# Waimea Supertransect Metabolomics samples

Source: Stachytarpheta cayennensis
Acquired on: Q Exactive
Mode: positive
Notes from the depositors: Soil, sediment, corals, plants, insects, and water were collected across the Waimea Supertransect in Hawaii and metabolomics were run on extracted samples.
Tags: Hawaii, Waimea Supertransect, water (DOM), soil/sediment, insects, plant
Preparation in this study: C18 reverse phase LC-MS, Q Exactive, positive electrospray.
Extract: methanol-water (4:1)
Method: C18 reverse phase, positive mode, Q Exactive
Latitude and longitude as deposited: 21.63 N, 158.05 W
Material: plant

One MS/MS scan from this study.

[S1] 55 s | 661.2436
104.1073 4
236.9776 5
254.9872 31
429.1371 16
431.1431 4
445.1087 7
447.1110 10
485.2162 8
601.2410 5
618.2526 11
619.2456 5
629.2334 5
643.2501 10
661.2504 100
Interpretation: No formula scored well. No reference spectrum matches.
